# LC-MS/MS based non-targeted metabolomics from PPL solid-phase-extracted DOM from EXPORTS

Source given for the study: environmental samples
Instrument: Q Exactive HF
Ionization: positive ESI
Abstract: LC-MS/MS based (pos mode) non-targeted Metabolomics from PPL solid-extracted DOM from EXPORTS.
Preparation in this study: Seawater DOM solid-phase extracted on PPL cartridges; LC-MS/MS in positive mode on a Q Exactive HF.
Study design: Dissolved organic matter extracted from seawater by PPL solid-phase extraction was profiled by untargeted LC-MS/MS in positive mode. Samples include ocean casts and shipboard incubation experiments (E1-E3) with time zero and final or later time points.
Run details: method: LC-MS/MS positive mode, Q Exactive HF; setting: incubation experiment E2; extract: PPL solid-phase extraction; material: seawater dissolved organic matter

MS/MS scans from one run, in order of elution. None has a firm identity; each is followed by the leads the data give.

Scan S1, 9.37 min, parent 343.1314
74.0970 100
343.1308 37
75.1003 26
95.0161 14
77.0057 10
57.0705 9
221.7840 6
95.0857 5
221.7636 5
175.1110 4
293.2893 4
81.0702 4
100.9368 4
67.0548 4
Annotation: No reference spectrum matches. Formula candidates: C15H23N2O5S+ (61% of fragment height). Small ions: 95.0857 C7H11+, 74.0970 C4H12N+, 57.0705 C4H9+.

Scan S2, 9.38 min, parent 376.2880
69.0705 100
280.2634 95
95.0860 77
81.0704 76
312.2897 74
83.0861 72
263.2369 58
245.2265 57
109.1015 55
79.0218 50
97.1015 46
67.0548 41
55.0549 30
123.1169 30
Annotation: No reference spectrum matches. Formula: undetermined. Small ions: 123.1169 C9H15+, 109.1015 C8H13+, 97.1015 C7H13+, 95.0860 C7H11+, 83.0861 C6H11+, 81.0704 C6H9+, 69.0705 C5H9+, 67.0548 C5H7+.

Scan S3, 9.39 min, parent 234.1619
234.1621 100 C12H25ClNO+ precursor
83.0861 96 C6H11+
97.1016 61 C7H13+
69.0705 50 C5H9+
163.1481 49
55.0549 34 C4H7+
57.0706 32 C4H9+
81.0704 31 C6H9+
100.0761 28 C5H10NO+
198.1853 27 C12H24NO+ (HCl lost)
181.1587 27
114.0916 25 C6H12NO+
97.0653 23 C6H9O+
107.0859 23 C8H11+
Annotation: Ion formula probably C12H25ClNO+.
Chance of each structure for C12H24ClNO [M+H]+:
  0.37 12-chlorododecanamide, NC(=O)CCCCCCCCCCCCl
  0.63 other

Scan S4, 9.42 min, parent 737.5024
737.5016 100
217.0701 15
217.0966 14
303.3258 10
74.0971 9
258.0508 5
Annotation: Ion formula probably C36H74NaO13+. Another ion of the same compound would help confirm this.

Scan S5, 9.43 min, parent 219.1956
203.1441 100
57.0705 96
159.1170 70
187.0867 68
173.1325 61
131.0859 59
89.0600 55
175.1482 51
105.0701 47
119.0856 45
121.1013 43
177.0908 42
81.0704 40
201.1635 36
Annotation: C12H27O3+; most likely C12H26O3 as [M+H]+. No structure assigned.

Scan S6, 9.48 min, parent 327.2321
159.1169 100 C12H15+
327.2318 57 C22H31O2+ precursor
133.1014 38 C10H13+
98.9846 21
173.1329 15 C13H17+
199.1486 13 C15H19+
95.0861 12 C7H11+
95.0163 12
117.0702 10 C9H9+
131.0858 8 C10H11+
81.0704 6 C6H9+
80.9487 6
109.1012 6 C8H13+
285.1868 5
Annotation: C22H31O2+; most likely C22H30O2 as [M+H]+. No structure assigned.
Chance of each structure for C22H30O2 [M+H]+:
  0.32 CC(C)c1ccc2c(c1)CCC1C(C)(C=CC(=O)O)CCCC21C
  0.17 C=Cc1cc2c(cc1C(C)C)CCC1C(C)(C(=O)O)CCCC21C
  0.51 other

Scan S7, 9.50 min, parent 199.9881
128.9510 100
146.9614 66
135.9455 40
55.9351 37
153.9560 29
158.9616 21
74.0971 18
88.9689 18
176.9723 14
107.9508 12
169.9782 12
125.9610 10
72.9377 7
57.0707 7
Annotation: Likely inorganic or metal-containing ion.

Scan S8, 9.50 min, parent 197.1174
141.0547 100 C7H9O3+ (C4H8 lost)
179.1068 62 C11H15O2+ (H2O lost)
57.0706 58 C4H9+
97.0289 52 C5H5O2+
197.1169 44 C11H17O3+ precursor
123.0443 36 C7H7O2+ (C4H10O lost)
151.1118 25 C10H15O+ (CH2O2 lost)
99.0445 23 C5H7O2+ (C6H10O lost)
95.0497 18 C6H7O+
137.0961 10 C9H13O+ (C2H4O2 lost)
81.0340 8 C5H5O+
109.1018 7 C8H13+ (C3H4O3 lost)
113.0598 6 C6H9O2+ (C5H8O lost)
71.0497 6 C4H7O+
Annotation: C11H17O3+; most likely C11H16O3 as [M+H]+. No structure assigned.

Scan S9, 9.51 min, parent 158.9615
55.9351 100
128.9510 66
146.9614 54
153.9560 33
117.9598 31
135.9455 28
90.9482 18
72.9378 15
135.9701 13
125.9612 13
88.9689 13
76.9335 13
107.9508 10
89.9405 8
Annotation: Likely inorganic or metal-containing ion.

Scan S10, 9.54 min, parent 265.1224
265.1224 100 C18H17O2+ precursor
237.0911 39 C16H13O2+ (C2H4 lost)
209.0595 22 C14H9O2+ (C4H8 lost)
95.0859 6 C7H11+
109.1019 5
81.0701 4 C6H9+
111.0811 3 C7H11O+
194.0721 3
249.0905 3
219.0807 3 C16H11O+ (C2H6O lost)
250.1005 2
247.1095 2
135.0804 2 C9H11O+
123.1169 2
Annotation: C18H17O2+; most likely C18H16O2 as [M+H]+. No structure assigned.
Chance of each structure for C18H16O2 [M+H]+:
  0.12 1,2-diethylanthracene-9,10-dione, CCc1ccc2c(c1CC)C(=O)c1ccccc1C2=O
  0.04 1,3-diethylanthracene-9,10-dione, CCc1cc(CC)c2c(c1)C(=O)c1ccccc1C2=O
  0.04 2,3-diethylanthracene-9,10-dione, CCc1cc2c(cc1CC)C(=O)c1ccccc1C2=O
  0.80 other

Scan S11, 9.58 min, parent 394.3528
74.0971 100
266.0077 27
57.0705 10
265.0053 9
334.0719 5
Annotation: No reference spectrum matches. Formula: undetermined. Small ions: 74.0971 C4H12N+, 57.0705 C4H9+.

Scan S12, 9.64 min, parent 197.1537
151.1482 100 C11H19+ (CH2O2 lost)
109.1015 98 C8H13+ (C4H8O2 lost)
197.1534 64 C12H21O2+ precursor
57.0706 49 C4H9+
83.0861 43 C6H11+
95.0860 43 C7H11+
179.1431 37 C12H19O+ (H2O lost)
137.0962 26 C9H13O+ (C3H8O lost)
137.1325 25 C10H17+ (C2H4O2 lost)
69.0705 15 C5H9+
123.0806 14 C8H11O+ (C4H10O lost)
59.0499 11 C3H7O+
81.0705 11 C6H9+
139.1118 10 C9H15O+ (C3H6O lost)
Annotation: C12H21O2+; most likely C12H20O2 as [M+H]+. No structure assigned.

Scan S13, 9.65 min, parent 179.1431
179.1431 100 C12H19O+ precursor
155.9335 84
95.0861 53 C7H11+ (C5H8O lost)
137.9231 49
137.0964 40 C9H13O+ (C3H6 lost)
109.1013 30 C8H13+ (C4H6O lost)
81.0705 29 C6H9+ (C6H10O lost)
96.8968 28
137.1327 27 C10H17+ (C2H2O lost)
67.0548 23 C5H7+
121.1013 20 C9H13+ (C3H6O lost)
135.1167 19 C10H15+ (C2H4O lost)
155.9749 18
105.0701 15 C8H9+ (C4H10O lost)
Annotation: C12H19O+; most likely C12H18O as [M+H]+. No structure assigned.

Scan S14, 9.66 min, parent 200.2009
200.2006 100 C12H26NO+ precursor
88.0761 22 C4H10NO+
102.0917 12 C5H12NO+ (C7H14 lost)
57.0706 8 C4H9+
74.0606 6 C3H8NO+
116.1072 4 C6H14NO+ (C6H12 lost)
71.0861 4 C5H11+
83.0861 1 C6H11+
69.0705 1 C5H9+
130.1227 1 C7H16NO+ (C5H10 lost)
50.0488 1
85.1017 1 C6H13+
100.0760 1 C5H10NO+
71.0498 1
Annotation: Likely Dodecanamide, CCCCCCCCCCCC(N)=O or a close isomer (C12H25NO, [M+H]+). Likely class: Fatty Acyls.
Chance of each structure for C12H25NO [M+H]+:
  0.76 Dodecanamide, CCCCCCCCCCCC(N)=O
  0.24 other

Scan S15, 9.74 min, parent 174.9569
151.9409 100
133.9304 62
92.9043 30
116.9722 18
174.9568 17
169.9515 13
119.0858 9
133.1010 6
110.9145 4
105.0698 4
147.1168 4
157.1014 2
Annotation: Likely inorganic or metal-containing ion.

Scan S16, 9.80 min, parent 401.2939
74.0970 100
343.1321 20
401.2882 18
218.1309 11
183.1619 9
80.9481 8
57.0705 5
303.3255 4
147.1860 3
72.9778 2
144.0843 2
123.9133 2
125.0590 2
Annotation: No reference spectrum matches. Formula: undetermined. Small ions: 74.0970 C4H12N+, 57.0705 C4H9+.

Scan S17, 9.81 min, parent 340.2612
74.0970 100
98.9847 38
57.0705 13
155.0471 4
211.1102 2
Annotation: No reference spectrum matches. Formula candidates: C21H35NNaO+ (95% of fragment height). Small ions: 74.0970 C4H12N+, 57.0705 C4H9+.

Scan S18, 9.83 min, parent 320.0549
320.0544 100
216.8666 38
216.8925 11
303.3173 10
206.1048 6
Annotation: Likely inorganic or metal-containing ion.

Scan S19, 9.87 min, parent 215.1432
215.1435 100 C15H19O+ precursor
74.0970 16
173.0964 7 C12H13O+ (C3H6 lost)
131.0858 7 C10H11+ (C5H8O lost)
151.9406 5
159.1171 5 C12H15+ (C3H4O lost)
200.1196 5 C14H16O+•
145.1013 5 C11H13+ (C4H6O lost)
173.1331 5 C13H17+ (C2H2O lost)
157.1015 4 C12H13+ (C3H6O lost)
197.1337 4 C15H17+ (H2O lost)
83.0864 4 C6H11+
104.9466 3
Annotation: Composition C15H19O+; not identified further.

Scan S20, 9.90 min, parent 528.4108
89.0602 100 C4H9O2+
133.0862 38 C6H13O3+
71.0861 29 C5H11+
85.1017 27 C6H13+
57.0706 26 C4H9+
74.0970 11
177.1122 10 C8H17O4+
73.0654 7 C4H9O+
87.0445 6 C4H7O2+
83.0862 5 C6H11+
141.1640 4 C10H21+
185.1909 4
303.3423 3
117.0913 3
Annotation: Likely CCCCCCCCCCOCCOCCOCCOCCOCCOCCOCCOCCO or a close isomer (C26H54O9, [M+NH4]+). Likely class: Organooxygen compounds.
Chance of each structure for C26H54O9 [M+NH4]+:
  0.71 CCCCCCCCCCOCCOCCOCCOCCOCCOCCOCCOCCO
  0.29 other

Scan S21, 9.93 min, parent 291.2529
89.0603 100
71.0861 34 C5H11+
57.0706 34 C4H9+
85.1016 28 C6H13+
151.0967 11 C6H15O4+
133.0861 10
80.9482 9
109.1019 9 C8H13+
83.0861 8 C6H11+
69.0707 8 C5H9+
95.0858 8 C7H11+
81.0704 7 C6H9+
121.1019 7 C9H13+
123.1171 6 C9H15+
Annotation: Likely 2-[2-(2-decoxyethoxy)ethoxy]ethanol, CCCCCCCCCCOCCOCCOCCO or a close isomer (C16H34O4, [M+H]+).
Chance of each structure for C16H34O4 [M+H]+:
  0.71 2-[2-(2-decoxyethoxy)ethoxy]ethanol, CCCCCCCCCCOCCOCCOCCO
  0.29 other

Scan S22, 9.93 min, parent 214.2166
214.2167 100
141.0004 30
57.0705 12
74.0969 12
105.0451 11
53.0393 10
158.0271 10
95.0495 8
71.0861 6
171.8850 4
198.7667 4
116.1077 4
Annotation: C13H28NO+; most likely C13H27NO as [M+H]+. No structure assigned.

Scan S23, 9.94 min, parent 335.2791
89.0602 100
71.0862 34 C5H11+
57.0706 32 C4H9+
85.1018 30 C6H13+
133.0861 18
106.0374 12
105.0339 11
217.8308 10
195.1226 6 C8H19O5+
151.0963 4 C6H15O4+
107.0402 3
73.0653 3
83.0860 3
303.3147 3
Annotation: [M+H]+ of C18H38O5; a weak lead is 2-[2-[2-(2-decoxyethoxy)ethoxy]ethoxy]ethanol, CCCCCCCCCCOCCOCCOCCOCCO or something close to it.
Chance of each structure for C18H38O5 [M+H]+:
  0.68 2-[2-[2-(2-decoxyethoxy)ethoxy]ethoxy]ethanol, CCCCCCCCCCOCCOCCOCCOCCO
  0.32 other

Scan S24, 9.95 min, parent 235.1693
235.1692 100 C15H23O2+ precursor
179.1067 38 C11H15O2+ from *c1cc(C=O)cc(C(C)(C)C)c1O
57.0706 32 C4H9+ from *C(C)(C)C
123.0443 2 C7H7O2+
219.1380 1
Annotation: [M+H]+ of C15H22O2, probably 3,5-Ditert-butyl-4-hydroxybenzaldehyde, CC(C)(C)c1cc(C=O)cc(C(C)(C)C)c1O.
Chance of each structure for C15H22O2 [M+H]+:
  0.88 3,5-Ditert-butyl-4-hydroxybenzaldehyde, CC(C)(C)c1cc(C=O)cc(C(C)(C)C)c1O
  0.06 3,5-Di-tert-butylsalicylaldehyde, CC(C)(C)c1cc(C=O)c(O)c(C(C)(C)C)c1
  0.06 other

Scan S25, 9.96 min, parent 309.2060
85.0290 100 C4H5O2+
115.0393 98 C5H7O3+
221.1173 76 C13H17O3+ (C5H12O lost)
175.1119 35 C12H15O+
87.0445 20 C4H7O2+
57.0705 18 C4H9+
193.1224 16 C12H17O2+
165.0554 13 C9H9O3+
216.8659 12
203.1069 12
161.0966 11 C11H13O+
253.1433 10 C14H21O4+ (C4H8 lost)
133.1012 9 C10H13+
55.0185 8 C3H3O+
Annotation: C18H29O4+; most likely C18H28O4 as [M+H]+. No structure assigned.

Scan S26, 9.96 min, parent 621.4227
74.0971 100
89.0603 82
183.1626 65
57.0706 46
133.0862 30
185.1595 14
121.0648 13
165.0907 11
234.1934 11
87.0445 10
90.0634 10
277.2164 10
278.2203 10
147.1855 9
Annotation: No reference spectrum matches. Formula: undetermined. Small ions: 133.0862 C6H13O3+, 121.0648 C8H9O+, 89.0603 C4H9O2+, 87.0445 C4H7O2+, 74.0971 C4H12N+. Commonly read as 133.0862 (polyethylene glycol unit), 89.0603 (polyethylene glycol unit), though other structures fit.

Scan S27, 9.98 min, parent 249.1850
249.1849 100 C16H25O2+ precursor
193.1225 95 C12H17O2+ from *c1cc(C(C)=O)cc(C(C)(C)C)c1O
57.0706 34 C4H9+ from *C(C)(C)C
137.0599 13 C8H9O2+
175.1118 2
Annotation: [M+H]+ of C16H24O2, probably 3',5'-Bis(tert-butyl)-4'-hydroxyacetophenone, CC(=O)c1cc(C(C)(C)C)c(O)c(C(C)(C)C)c1.
Chance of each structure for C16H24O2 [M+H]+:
  0.76 3',5'-Bis(tert-butyl)-4'-hydroxyacetophenone, CC(=O)c1cc(C(C)(C)C)c(O)c(C(C)(C)C)c1
  0.03 1-(3,5-ditert-butyl-2-hydroxyphenyl)ethanone, CC(=O)c1cc(C(C)(C)C)cc(C(C)(C)C)c1O
  0.03 7-tert-butyl-2,2,8-trimethyl-3,4-dihydrochromen-6-ol, Cc1c2c(cc(O)c1C(C)(C)C)CCC(C)(C)O2
  0.18 other

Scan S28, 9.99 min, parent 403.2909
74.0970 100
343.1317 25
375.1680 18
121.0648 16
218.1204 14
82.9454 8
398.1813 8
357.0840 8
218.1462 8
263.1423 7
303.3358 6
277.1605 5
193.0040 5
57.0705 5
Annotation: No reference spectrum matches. Formula: undetermined. Small ions: 121.0648 C8H9O+, 74.0970 C4H12N+.

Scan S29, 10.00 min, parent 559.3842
89.0603 100 C4H9O2+ from *CCOCCO
57.0706 73 C4H9+ from *C(C)(C)C
133.0861 41 C6H13O3+ from *CCOCCOCCO
121.0651 40 C8H9O+
233.1902 27 C16H25O+ from *CCOc1ccc(C(C)(C)CC(C)(C)C)cc1
277.2160 21 C18H29O2+ from *CCOCCOc1ccc(C(C)(C)CC(C)(C)C)cc1
165.0912 15 C10H13O2+
147.0806 15 C10H11O+
87.0447 15 C4H7O2+
216.8861 11
93.0706 6 C7H9+
149.0967 5 C10H13O+
177.1127 5 C8H17O4+ from *CCOCCOCCOCCO
119.0497 4
Annotation: [M+H]+ of C30H54O9, probably Anapoe-X-114, CC(C)(C)CC(C)(C)c1ccc(OCCOCCOCCOCCOCCOCCOCCOCCO)cc1.
Chance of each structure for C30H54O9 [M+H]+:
  0.70 Anapoe-X-114, CC(C)(C)CC(C)(C)c1ccc(OCCOCCOCCOCCOCCOCCOCCOCCO)cc1
  0.30 other
